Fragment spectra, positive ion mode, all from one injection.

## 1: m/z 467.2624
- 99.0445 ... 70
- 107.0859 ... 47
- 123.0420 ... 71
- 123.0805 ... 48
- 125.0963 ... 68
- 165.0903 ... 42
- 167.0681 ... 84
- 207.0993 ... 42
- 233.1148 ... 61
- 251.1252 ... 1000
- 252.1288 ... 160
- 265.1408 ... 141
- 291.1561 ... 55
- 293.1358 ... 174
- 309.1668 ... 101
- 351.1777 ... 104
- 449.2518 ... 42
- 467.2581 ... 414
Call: Ion formula probably C25H39O8+. This scan alone may not settle the call. Much of the strong signal is not assigned to this ion. tR 3.6 min.

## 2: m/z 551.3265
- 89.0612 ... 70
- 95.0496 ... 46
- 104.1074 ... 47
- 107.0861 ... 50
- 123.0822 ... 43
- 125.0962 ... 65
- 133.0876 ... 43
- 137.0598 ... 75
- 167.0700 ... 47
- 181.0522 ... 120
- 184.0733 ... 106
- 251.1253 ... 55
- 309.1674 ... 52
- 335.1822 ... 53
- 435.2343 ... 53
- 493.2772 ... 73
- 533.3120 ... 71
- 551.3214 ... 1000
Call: Low-mass fragments fit 107.0861 C8H11+, 104.1074 C5H14NO+, 95.0496 C6H7O+. Often a marker: 104.1074 (choline); isomers are possible. tR 3.6 min.

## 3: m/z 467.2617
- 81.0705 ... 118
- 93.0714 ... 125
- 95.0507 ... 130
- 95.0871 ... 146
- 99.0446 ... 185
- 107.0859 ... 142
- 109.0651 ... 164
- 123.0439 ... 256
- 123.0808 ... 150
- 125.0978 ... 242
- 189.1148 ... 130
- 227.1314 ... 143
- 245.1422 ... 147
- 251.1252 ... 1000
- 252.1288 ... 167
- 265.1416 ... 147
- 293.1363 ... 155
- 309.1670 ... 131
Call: Low-mass fragments fit 109.0651 C7H9O+, 107.0859 C8H11+, 99.0446 C5H7O2+, 81.0705 C6H9+. tR 3.7 min.

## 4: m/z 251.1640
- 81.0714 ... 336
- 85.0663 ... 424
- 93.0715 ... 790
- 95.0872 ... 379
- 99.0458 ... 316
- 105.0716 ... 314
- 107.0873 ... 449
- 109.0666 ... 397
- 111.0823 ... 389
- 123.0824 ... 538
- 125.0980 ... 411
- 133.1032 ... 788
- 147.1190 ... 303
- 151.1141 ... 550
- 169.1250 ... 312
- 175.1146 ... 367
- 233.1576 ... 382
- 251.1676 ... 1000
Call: No annotation. tR 3.7 min.

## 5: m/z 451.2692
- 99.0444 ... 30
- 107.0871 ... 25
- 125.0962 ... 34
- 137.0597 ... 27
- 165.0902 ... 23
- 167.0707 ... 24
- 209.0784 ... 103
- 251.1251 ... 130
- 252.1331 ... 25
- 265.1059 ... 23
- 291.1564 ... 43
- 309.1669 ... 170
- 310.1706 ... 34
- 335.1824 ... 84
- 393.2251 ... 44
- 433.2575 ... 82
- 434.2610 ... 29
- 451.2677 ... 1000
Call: Low-mass fragments fit 167.0707 C9H11O3+, 99.0444 C5H7O2+. tR 3.8 min.

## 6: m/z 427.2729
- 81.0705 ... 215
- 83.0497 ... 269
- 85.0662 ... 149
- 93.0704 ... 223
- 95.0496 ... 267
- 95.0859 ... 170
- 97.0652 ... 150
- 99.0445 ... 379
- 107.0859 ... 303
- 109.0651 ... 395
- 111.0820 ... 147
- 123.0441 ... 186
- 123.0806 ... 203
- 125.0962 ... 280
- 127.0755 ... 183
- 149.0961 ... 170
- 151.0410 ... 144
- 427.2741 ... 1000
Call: Low-mass fragments fit 149.0961 C10H13O+, 127.0755 C7H11O2+, 123.0441 C7H7O2+, 109.0651 C7H9O+, 107.0859 C8H11+, 99.0445 C5H7O2+, 97.0652 C6H9O+, 95.0859 C7H11+, 95.0496 C6H7O+, 93.0704 C7H9+, 83.0497 C5H7O+, 81.0705 C6H9+. tR 3.6 min.

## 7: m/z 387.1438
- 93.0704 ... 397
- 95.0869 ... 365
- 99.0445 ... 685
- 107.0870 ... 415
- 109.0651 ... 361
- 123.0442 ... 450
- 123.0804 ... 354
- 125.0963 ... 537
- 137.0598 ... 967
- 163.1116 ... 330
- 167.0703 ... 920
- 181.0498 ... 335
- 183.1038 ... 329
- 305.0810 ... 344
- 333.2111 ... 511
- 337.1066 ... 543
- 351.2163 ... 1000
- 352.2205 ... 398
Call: Low-mass fragments fit 123.0442 C7H7O2+, 109.0651 C7H9O+, 99.0445 C5H7O2+, 93.0704 C7H9+. tR 3.7 min.

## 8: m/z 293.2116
- 81.0713 ... 287
- 93.0714 ... 372
- 95.0860 ... 444 [C7H11+]
- 99.0456 ... 321
- 99.0808 ... 423 [C6H11O+]
- 107.0859 ... 388 [C8H11+]
- 109.0651 ... 331 [C7H9O+]
- 119.0857 ... 384 [C9H11+]
- 121.1028 ... 311
- 123.0806 ... 526
- 125.0600 ... 313 [C7H9O2+]
- 127.1119 ... 488 [C8H15O+]
- 131.0492 ... 477 [C9H7O+]
- 133.1030 ... 309
- 209.1171 ... 1000 [C12H17O3+]
- 211.0751 ... 397
- 237.0907 ... 323
- 253.1223 ... 380
Call: C18H29O3+; most likely C18H28O3 as [M+H]+. No structure assigned. Confidence 0.71. tR 3.6 min.

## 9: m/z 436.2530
- 83.0861 ... 360 [C6H11+]
- 97.1016 ... 275 [C7H13+]
- 111.0807 ... 276 [C7H11O+]
- 125.0963 ... 518
- 157.0859 ... 216 [C8H13O3+]
- 171.1016 ... 127 [C9H15O3+]
- 175.0965 ... 551 [C8H15O4+]
- 189.1121 ... 594 [C9H17O4+]
- 213.1120 ... 683 [C11H17O4+]
- 227.1277 ... 880 [C12H19O4+]
- 228.1311 ... 141
- 231.1225 ... 921 [C11H19O5+]
- 232.1259 ... 137
- 245.1382 ... 1000 [C12H21O5+]
- 246.1415 ... 167
- 383.2060 ... 252 [C20H31O7+]
- 401.2169 ... 702 [C20H33O8+]
- 402.2204 ... 196
Call: Ion formula probably C20H38NO9+. tR 3.8 min.

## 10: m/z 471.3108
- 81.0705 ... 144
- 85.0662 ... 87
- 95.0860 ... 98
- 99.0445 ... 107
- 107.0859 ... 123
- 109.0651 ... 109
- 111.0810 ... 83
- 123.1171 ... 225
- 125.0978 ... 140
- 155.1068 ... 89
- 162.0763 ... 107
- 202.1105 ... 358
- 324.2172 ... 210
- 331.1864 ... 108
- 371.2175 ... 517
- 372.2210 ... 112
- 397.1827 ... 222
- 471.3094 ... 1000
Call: Low-mass fragments fit 162.0763 C6H12NO4+, 155.1068 C9H15O2+, 123.1171 C9H15+, 111.0810 C7H11O+, 109.0651 C7H9O+, 107.0859 C8H11+, 99.0445 C5H7O2+, 95.0860 C7H11+, 81.0705 C6H9+. tR 3.7 min.

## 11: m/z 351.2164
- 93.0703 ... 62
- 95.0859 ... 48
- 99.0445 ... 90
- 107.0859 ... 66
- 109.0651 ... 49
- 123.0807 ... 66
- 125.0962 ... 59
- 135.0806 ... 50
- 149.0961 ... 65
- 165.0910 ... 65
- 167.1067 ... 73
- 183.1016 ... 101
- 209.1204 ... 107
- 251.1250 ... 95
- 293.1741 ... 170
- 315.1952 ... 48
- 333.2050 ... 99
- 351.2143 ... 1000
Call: Mass differences fit H2O to 333.2050, 2 H2O to 315.1952. Low-mass fragments fit 149.0961 C10H13O+, 109.0651 C7H9O+, 107.0859 C8H11+, 99.0445 C5H7O2+, 95.0859 C7H11+, 93.0703 C7H9+. tR 3.5 min.

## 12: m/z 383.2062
- 81.0705 ... 181 [C6H9+]
- 83.0497 ... 149 [C5H7O+]
- 93.0704 ... 155 [C7H9+]
- 95.0497 ... 163 [C6H7O+]
- 95.0861 ... 206 [C7H11+]
- 97.0652 ... 145 [C6H9O+]
- 99.0445 ... 1000 [C5H7O2+]
- 107.0871 ... 158
- 109.0651 ... 154 [C7H9O+]
- 123.0807 ... 256
- 125.0599 ... 164 [C7H9O2+]
- 125.0962 ... 180
- 149.0962 ... 155 [C10H13O+]
- 153.0546 ... 231 [C8H9O3+]
- 165.0908 ... 171 [C10H13O2+]
- 183.1016 ... 135 [C10H15O3+]
- 323.0913 ... 278
- 383.2108 ... 387 [C20H31O7+ (precursor)]
Call: Ion formula probably C20H31O7+. Another ion of the same compound would help confirm this. Confidence 0.69. tR 3.6 min.

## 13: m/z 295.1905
- 93.0704 ... 223 [C7H9+]
- 95.0860 ... 262 [C7H11+]
- 99.0445 ... 240 [C5H7O2+]
- 99.0808 ... 201 [C6H11O+]
- 107.0859 ... 218 [C8H11+]
- 109.0651 ... 182 [C7H9O+]
- 121.1013 ... 260 [C9H13+]
- 123.0821 ... 224
- 125.0599 ... 306 [C7H9O2+]
- 125.0978 ... 157
- 127.1119 ... 273 [C8H15O+]
- 163.1117 ... 188 [C11H15O+]
- 191.1065 ... 214 [C12H15O2+]
- 209.1171 ... 1000 [C12H17O3+]
- 210.1206 ... 187
- 237.0908 ... 177
- 277.1842 ... 194
- 295.1934 ... 222 [C17H27O4+ (precursor)]
Call: C17H27O4+; most likely C17H26O4 as [M+H]+. No structure assigned. Confidence 0.89. tR 3.5 min.

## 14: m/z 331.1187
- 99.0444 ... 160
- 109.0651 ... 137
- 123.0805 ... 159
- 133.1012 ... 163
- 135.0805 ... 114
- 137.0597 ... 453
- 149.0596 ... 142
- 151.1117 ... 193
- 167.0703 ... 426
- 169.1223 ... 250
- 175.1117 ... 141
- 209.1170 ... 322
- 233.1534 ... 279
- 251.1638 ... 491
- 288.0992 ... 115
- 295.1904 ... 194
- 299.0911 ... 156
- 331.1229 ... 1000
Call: Low-mass fragments fit 151.1117 C10H15O+, 133.1012 C10H13+, 109.0651 C7H9O+, 99.0444 C5H7O2+. tR 3.5 min.

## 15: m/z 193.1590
- 81.0705 ... 65 [C6H9+]
- 93.0704 ... 154 [C7H9+]
- 95.0860 ... 70 [C7H11+]
- 105.0702 ... 127 [C8H9+]
- 107.0859 ... 247 [C8H11+]
- 119.0857 ... 176 [C9H11+]
- 133.0649 ... 81
- 133.1012 ... 354 [C10H13+]
- 134.1046 ... 43
- 135.0442 ... 42
- 135.1168 ... 1000 [C10H15+]
- 136.1201 ... 137
- 137.0960 ... 67 [C9H13O+]
- 147.1168 ... 44 [C11H15+]
- 161.0597 ... 125
- 175.1481 ... 411 [C13H19+]
- 176.1515 ... 64
- 193.1586 ... 210 [C13H21O+ (precursor)]
Call: C13H21O+; most likely C13H20O as [M+H]+. No structure assigned. Confidence 0.80. tR 3.5 min.
Chance of each structure for C13H20O [M+H]+: Ionone, CC(=O)C=CC1C(C)=CCCC1(C)C (10%) | 1-(3-methyl-6-prop-1-en-2-ylcyclohex-2-en-1-yl)propan-2-one, C=C(C)C1CCC(C)=CC1CC(C)=O (5%) | pseudoionone, CC(=O)C=CC=C(C)CCC=C(C)C (4%) | other (81%)

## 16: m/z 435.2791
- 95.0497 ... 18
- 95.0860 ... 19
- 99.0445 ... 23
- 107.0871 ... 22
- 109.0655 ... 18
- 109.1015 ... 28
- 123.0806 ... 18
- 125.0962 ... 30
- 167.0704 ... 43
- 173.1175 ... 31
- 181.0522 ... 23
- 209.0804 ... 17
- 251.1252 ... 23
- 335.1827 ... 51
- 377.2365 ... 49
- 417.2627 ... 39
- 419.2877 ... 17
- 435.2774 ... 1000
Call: Low-mass fragments fit 173.1175 C9H17O3+, 109.1015 C8H13+, 109.0655 C7H9O+, 99.0445 C5H7O2+, 95.0860 C7H11+, 95.0497 C6H7O+. tR 3.6 min.

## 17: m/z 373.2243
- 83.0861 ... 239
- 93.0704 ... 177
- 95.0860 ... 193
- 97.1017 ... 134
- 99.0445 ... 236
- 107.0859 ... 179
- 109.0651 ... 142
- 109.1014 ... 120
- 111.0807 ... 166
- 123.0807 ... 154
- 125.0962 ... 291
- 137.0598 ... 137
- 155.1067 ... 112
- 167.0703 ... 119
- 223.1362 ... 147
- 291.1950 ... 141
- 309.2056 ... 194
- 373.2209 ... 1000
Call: Low-mass fragments fit 155.1067 C9H15O2+, 111.0807 C7H11O+, 109.1014 C8H13+, 109.0651 C7H9O+, 107.0859 C8H11+, 99.0445 C5H7O2+, 97.1017 C7H13+, 95.0860 C7H11+, 93.0704 C7H9+, 83.0861 C6H11+. tR 3.7 min.

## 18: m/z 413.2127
- 93.0704 ... 72 [C7H9+]
- 95.0496 ... 71 [C6H7O+]
- 95.0860 ... 74 [C7H11+]
- 99.0445 ... 111 [C5H7O2+]
- 107.0872 ... 93
- 111.0808 ... 72 [C7H11O+]
- 123.0443 ... 96 [C7H7O2+]
- 123.0806 ... 80
- 125.0963 ... 151
- 151.0390 ... 80 [C8H7O3+]
- 183.1015 ... 97 [C10H15O3+]
- 197.0785 ... 104 [C8H14NaO4+]
- 209.1205 ... 99
- 263.1324 ... 89
- 293.1743 ... 162 [C17H25O4+]
- 333.2061 ... 95
- 351.2165 ... 268
- 413.2144 ... 1000 [C19H34NaO8+ (precursor)]
Call: Ion formula probably C19H34NaO8+. Another ion of the same compound would help confirm this. Confidence 0.59. tR 3.6 min.

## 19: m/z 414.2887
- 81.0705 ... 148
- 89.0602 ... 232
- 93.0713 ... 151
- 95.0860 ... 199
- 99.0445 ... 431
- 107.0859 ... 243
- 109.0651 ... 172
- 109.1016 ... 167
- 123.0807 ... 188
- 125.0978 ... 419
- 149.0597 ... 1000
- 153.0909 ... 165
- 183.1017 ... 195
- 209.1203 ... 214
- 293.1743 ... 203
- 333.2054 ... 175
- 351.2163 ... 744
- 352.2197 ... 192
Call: Low-mass fragments fit 109.1016 C8H13+, 109.0651 C7H9O+, 107.0859 C8H11+, 99.0445 C5H7O2+, 95.0860 C7H11+, 89.0602 C4H9O2+, 81.0705 C6H9+. Often a marker: 89.0602 (polyethylene glycol unit); isomers are possible. tR 3.7 min.

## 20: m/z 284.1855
- 81.0704 ... 303 [C6H9+]
- 93.0705 ... 221 [C7H9+]
- 95.0860 ... 345 [C7H11+]
- 97.0653 ... 252 [C6H9O+]
- 99.0445 ... 487 [C5H7O2+]
- 105.0340 ... 222 [C7H5O+]
- 107.0496 ... 230 [C7H7O+]
- 107.0858 ... 309 [C8H11+]
- 109.0651 ... 292 [C7H9O+]
- 111.0809 ... 258 [C7H11O+]
- 119.0861 ... 199 [C9H11+]
- 123.0808 ... 248
- 125.0963 ... 214
- 133.1013 ... 205 [C10H13+]
- 163.0753 ... 769
- 225.0910 ... 431
- 253.0858 ... 1000
- 265.1917 ... 234
Call: C15H26NO4+; most likely C15H22O4 as [M+NH4]+. No structure assigned. Confidence 0.89. tR 3.7 min.

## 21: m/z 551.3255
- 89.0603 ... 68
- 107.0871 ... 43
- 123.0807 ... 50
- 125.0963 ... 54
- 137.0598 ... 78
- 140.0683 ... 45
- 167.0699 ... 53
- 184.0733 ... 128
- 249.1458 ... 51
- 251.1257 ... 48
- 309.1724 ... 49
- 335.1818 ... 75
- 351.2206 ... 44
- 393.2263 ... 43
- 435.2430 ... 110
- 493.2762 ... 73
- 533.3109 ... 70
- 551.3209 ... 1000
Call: Low-mass fragments fit 89.0603 C4H9O2+. Often a marker: 89.0603 (polyethylene glycol unit); isomers are possible. tR 3.7 min.

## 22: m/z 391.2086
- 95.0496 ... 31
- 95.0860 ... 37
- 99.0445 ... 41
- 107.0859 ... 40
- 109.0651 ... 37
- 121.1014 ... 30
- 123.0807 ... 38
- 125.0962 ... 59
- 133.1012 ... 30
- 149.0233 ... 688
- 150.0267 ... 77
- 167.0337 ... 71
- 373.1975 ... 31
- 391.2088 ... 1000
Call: Low-mass fragments fit 109.0651 C7H9O+, 107.0859 C8H11+, 99.0445 C5H7O2+, 95.0860 C7H11+. tR 3.7 min.

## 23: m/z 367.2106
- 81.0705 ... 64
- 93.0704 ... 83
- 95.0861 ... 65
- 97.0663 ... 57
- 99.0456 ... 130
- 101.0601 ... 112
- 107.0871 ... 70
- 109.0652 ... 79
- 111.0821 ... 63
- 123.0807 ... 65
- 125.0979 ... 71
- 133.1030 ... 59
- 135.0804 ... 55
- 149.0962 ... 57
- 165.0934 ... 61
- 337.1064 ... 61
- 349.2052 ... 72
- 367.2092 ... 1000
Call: Low-mass fragments fit 149.0962 C10H13O+, 109.0652 C7H9O+, 101.0601 C5H9O2+, 95.0861 C7H11+, 93.0704 C7H9+, 81.0705 C6H9+. tR 3.6 min.

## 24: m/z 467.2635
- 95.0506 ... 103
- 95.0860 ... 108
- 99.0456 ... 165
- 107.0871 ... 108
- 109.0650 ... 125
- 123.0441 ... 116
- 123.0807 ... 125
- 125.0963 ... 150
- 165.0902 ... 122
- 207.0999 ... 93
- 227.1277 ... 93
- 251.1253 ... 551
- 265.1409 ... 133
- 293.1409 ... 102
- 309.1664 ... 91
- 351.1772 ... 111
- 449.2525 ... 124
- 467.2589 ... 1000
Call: Mass differences fit H2O to 449.2525. Low-mass fragments fit 123.0441 C7H7O2+, 109.0650 C7H9O+, 95.0860 C7H11+. tR 3.5 min.

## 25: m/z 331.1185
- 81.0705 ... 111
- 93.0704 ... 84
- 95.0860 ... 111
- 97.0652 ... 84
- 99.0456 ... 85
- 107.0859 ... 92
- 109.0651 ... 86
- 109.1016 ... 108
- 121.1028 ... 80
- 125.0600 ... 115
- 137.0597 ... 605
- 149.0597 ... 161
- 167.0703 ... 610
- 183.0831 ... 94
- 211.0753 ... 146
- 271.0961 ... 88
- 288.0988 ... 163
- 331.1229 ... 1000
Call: Formula candidates: C18H19O6+, score 0.51. If right, neutral C18H18O6, [M+H]+. Assuming C18H19O6+: assigned ions: 271.0961 C16H15O4+, 211.0753 C14H11O2+, 167.0703 C9H11O3+, 149.0597 C9H9O2+, 137.0597 C8H9O2+, 125.0600 C7H9O2+, 109.1016 C8H13+, 109.0651 C7H9O+, 107.0859 C8H11+, 97.0652 C6H9O+, 95.0860 C7H11+, 93.0704 C7H9+, 81.0705 C6H9+. tR 3.7 min.

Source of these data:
Listed for the study as a whole: Homo sapiens, environmental samples
Instrument: Orbitrap (Q-Exactive)
Preparation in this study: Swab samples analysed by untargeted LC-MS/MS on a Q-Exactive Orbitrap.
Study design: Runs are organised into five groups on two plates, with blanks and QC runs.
Sample metadata: material: swab
